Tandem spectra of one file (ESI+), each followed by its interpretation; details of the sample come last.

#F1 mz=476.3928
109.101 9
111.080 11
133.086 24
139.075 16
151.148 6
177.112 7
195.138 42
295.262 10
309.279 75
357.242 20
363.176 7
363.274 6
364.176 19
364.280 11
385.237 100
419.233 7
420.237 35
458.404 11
Likely formula C26H50O6 ([M+NH4]+, ion C26H54NO6+). Retention time: 28.5 min.

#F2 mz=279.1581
95.086 1
97.065 1
97.101 1
109.101 2
111.080 3
121.101 2
123.117 1
125.096 1
135.117 2
149.023 100 C8H5O3+
177.164 1
261.219 1
Tentatively Dibutyl phthalate, CCCCOC(=O)c1ccccc1C(=O)OCCCC or a related isomer (C16H22O4, [M+H]+). Likely class: Benzene and substituted derivatives. Retention time: 28.2 min.
Ranked candidates for C16H22O4 [M+H]+: Dibutyl phthalate, CCCCOC(=O)c1ccccc1C(=O)OCCCC, p=0.52; Diisobutyl phthalate, CC(C)COC(=O)c1ccccc1C(=O)OCC(C)C, p=0.07; MEHP, CCCCC(CC)COC(=O)c1ccccc1C(=O)O, p=0.05; none of these, p=0.36

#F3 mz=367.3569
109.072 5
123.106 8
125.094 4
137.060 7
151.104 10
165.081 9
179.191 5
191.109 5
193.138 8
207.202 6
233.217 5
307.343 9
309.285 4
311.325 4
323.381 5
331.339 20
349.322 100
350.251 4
Ion formula probably C24H47O2+. A better scan would help confirm this. Some main peaks are unassigned, so the spectrum may be mixed. Retention time: 29.5 min.

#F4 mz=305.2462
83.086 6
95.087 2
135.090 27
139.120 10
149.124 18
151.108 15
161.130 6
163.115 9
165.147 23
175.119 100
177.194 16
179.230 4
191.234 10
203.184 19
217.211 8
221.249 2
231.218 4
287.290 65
Composition C20H33O2+; not identified further. A better scan would help confirm this. Some main peaks are unassigned, so the spectrum may be mixed. Retention time: 28.3 min.

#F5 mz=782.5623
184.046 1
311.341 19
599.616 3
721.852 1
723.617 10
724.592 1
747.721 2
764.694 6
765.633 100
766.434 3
Ion formula probably C42H82NNaO8P+. Another ion of the same compound would help confirm this. Some main peaks are unassigned, so the spectrum may be mixed. Retention time: 29.6 min.

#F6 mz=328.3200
95.086 4
97.101 5 C7H13+
109.101 3
111.117 4
156.174 5 C10H22N+
170.154 3
198.185 3
212.200 3
212.237 5 C14H30N+
226.217 4
240.232 3
267.268 5 C18H35O+ loss of C2H7NO
282.315 15 C19H40N+ loss of CH2O2
298.310 4
300.326 8 C19H42NO+ loss of CO
310.310 100 C20H40NO+ loss of H2O
311.294 25 C20H39O2+ loss of NH3
328.322 96 precursor
Tentatively NAE 18:0, CCCCCCCCCCCCCCCCCC(=O)NCCO or a related isomer (C20H41NO2, [M+H]+). Retention time: 30.3 min.
Ranked candidates for C20H41NO2 [M+H]+: NAE 18:0, CCCCCCCCCCCCCCCCCC(=O)NCCO, p=0.66; none of these, p=0.34

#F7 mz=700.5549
95.050 2
97.101 9 C7H13+
99.117 2
111.117 4 C8H15+
113.132 2
117.091 11 C6H13O2+
125.133 2
131.070 5 C6H11O3+
133.086 100 C6H13O3+
135.101 2
146.982 2
175.096 3
177.112 25 C8H17O4+
184.073 16
221.138 2
227.200 47 C14H27O2+
517.385 8
641.382 2
Tentatively CCCCCCCCCCCCCCCCOCCOCCOCCOCCOCCOCCOCCOCCOCCOCCO or a related isomer (C36H74O11, [M+NH4]+). Likely class: Organooxygen compounds. Retention time: 28.3 min.
Ranked candidates for C36H74O11 [M+NH4]+: CCCCCCCCCCCCCCCCOCCOCCOCCOCCOCCOCCOCCOCCOCCOCCO, p=0.30; none of these, p=0.70

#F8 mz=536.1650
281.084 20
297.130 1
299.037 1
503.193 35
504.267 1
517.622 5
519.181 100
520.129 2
Reads as siloxane background ion. A better scan would help confirm this. Retention time: 29.6 min.

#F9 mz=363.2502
109.101 1
123.117 1
139.000 21 C4H4NaO4+
149.023 6
251.125 66 C12H20NaO4+
251.197 12 C14H28NaO2+
363.250 100 precursor
Likely Bis(2-ethylhexyl), CCCCC(CC)COC(=O)C=CC(=O)OCC(CC)CCCC or a close isomer (C20H36O4, [M+Na]+). Likely class: Fatty Acyls. Retention time: 30.3 min.
Ranked candidates for C20H36O4 [M+Na]+: Bis(2-ethylhexyl), CCCCC(CC)COC(=O)C=CC(=O)OCC(CC)CCCC, p=0.38; 2-Butenedioic acid (2Z)-, dioctyl ester, CCCCCCCCOC(=O)C=CC(=O)OCCCCCCCC, p=0.07; bis(6-methylheptyl) (Z)-but-2-enedioate, CC(C)CCCCCOC(=O)C=CC(=O)OCCCCCC(C)C, p=0.03; none of these, p=0.52

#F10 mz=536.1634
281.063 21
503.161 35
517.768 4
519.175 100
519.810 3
Reads as siloxane background ion. A better scan would help confirm this. Retention time: 28.6 min.

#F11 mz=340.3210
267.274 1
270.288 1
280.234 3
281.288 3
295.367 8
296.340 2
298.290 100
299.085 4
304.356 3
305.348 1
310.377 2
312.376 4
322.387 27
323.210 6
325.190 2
Composition C21H42NO2+; not identified further. A better scan would help confirm this. Some main peaks are unassigned, so the spectrum may be mixed. Retention time: 29.7 min.

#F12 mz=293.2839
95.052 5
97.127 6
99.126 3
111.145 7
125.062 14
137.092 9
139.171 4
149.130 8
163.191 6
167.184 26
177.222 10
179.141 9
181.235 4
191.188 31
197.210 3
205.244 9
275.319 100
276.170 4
Composition C20H37O+; not identified further. A better scan would help confirm this. Some main peaks are unassigned, so the spectrum may be mixed. Retention time: 29.7 min.

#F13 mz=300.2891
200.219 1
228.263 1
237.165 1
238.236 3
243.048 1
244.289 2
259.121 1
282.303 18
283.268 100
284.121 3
Ion formula probably C18H38NO2+. Some main peaks are unassigned, so the spectrum may be mixed. Retention time: 30.0 min.

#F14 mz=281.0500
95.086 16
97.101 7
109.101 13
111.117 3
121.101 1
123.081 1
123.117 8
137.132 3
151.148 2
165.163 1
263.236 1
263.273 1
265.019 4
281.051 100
By mass alone: 95.086 C7H11+. Formula: undetermined. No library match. Retention time: 29.9 min.

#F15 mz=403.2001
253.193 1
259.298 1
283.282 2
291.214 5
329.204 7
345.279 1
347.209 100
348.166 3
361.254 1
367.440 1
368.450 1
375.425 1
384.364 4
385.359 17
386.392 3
Formula candidates: C25H27N2O3+ (score 0.22, explains 41%). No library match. Retention time: 28.9 min.

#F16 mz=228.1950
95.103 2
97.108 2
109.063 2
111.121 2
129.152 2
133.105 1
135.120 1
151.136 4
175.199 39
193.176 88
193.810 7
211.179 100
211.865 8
Composition C13H26NO2+; not identified further. A better scan would help confirm this. Some main peaks are unassigned, so the spectrum may be mixed. Retention time: 28.4 min.

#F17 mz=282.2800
95.086 4 C7H11+
97.101 7 C7H13+
100.076 3 C5H10NO+
109.101 3 C8H13+
111.117 5 C8H15+
114.091 5 C6H12NO+
121.101 3 C9H13+
123.117 2 C9H15+
128.107 4 C7H14NO+
135.117 4 C10H15+
142.123 3 C8H16NO+
149.132 5 C11H17+
156.138 2 C9H18NO+
163.148 3
184.169 2 C11H22NO+ loss of C7H14
247.242 19 C18H31+ loss of H2O + NH3
265.252 19 C18H33O+ loss of NH3
282.279 100 precursor
A weak lead: FA 18:1 amide, C18H35NO, [M+H]+. Retention time: 28.2 min.

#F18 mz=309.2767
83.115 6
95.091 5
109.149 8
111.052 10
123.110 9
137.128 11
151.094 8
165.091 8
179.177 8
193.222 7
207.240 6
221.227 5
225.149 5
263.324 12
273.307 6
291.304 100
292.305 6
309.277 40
Composition C20H37O2+; not identified further. A better scan would help confirm this. Some main peaks are unassigned, so the spectrum may be mixed. Retention time: 28.7 min.

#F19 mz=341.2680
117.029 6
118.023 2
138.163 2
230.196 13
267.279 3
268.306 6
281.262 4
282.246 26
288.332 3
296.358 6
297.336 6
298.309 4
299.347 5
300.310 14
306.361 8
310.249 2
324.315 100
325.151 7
Ion formula probably C20H37O4+. Another ion of the same compound would help confirm this. Some main peaks are unassigned, so the spectrum may be mixed. Retention time: 30.2 min.

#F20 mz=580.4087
412.295 4
440.290 11 C26H38N3O3+
478.341 1
496.352 100
524.347 2
562.399 2
580.410 18 precursor
Ion formula probably C35H54N3O4+. Retention time: 28.2 min.

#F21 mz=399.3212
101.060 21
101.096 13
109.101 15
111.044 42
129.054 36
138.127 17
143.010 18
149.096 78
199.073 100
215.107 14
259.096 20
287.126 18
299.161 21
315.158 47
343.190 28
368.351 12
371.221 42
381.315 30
By mass alone: 109.101 C8H13+. Formula: undetermined. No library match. Retention time: 30.2 min.

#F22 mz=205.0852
95.085 3
107.049 8 C7H7O+ loss of C5H6O2
107.085 5 C8H11+ loss of C4H2O3
109.101 5
121.101 12 C9H13+ loss of C3O3
123.116 3
135.080 100 C9H11O+ loss of C3H2O2
135.117 12
149.096 10 C10H13O+ loss of C2O2
149.132 16
159.117 3
163.111 9
163.148 6
177.091 7 C11H13O2+ loss of CO
177.127 7
187.075 3
187.112 4
205.086 25 precursor
Ion formula probably C12H13O3+. Retention time: 28.4 min.

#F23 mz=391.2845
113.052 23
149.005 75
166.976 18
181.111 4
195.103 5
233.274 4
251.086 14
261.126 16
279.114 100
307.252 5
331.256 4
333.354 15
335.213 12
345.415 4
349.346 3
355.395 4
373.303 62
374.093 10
Ion formula probably C24H39O4+. A better scan would help confirm this. Some main peaks are unassigned, so the spectrum may be mixed. Retention time: 29.7 min.

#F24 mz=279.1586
95.086 2
109.101 2
121.101 1
123.117 1
135.116 1
149.023 100 C8H5O3+
261.219 1
279.159 2 precursor
Tentatively Dibutyl phthalate, CCCCOC(=O)c1ccccc1C(=O)OCCCC or a related isomer (C16H22O4, [M+H]+). Likely class: Benzene and substituted derivatives. Retention time: 29.3 min.
Ranked candidates for C16H22O4 [M+H]+: Dibutyl phthalate, CCCCOC(=O)c1ccccc1C(=O)OCCCC, p=0.52; Diisobutyl phthalate, CC(C)COC(=O)c1ccccc1C(=O)OCC(C)C, p=0.07; MEHP, CCCCC(CC)COC(=O)c1ccccc1C(=O)O, p=0.05; none of these, p=0.36

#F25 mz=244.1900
163.172 4
181.192 7
198.196 8
199.210 2
208.263 1
209.197 11
216.194 7 C12H26NO2+ loss of CO
226.229 16
227.187 100
227.820 7
Composition C13H26NO3+; not identified further. A better scan would help confirm this. Retention time: 28.7 min.

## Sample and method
Organism or sample type: Homo sapiens
MS platform: LTQ Orbitrap Velos
Sample metadata: method: lipidomics LC-MS/MS, HSST3 column, positive mode; treatment: icMERS-CoV infection; material: primary lung fibroblasts; time: 24 h
Data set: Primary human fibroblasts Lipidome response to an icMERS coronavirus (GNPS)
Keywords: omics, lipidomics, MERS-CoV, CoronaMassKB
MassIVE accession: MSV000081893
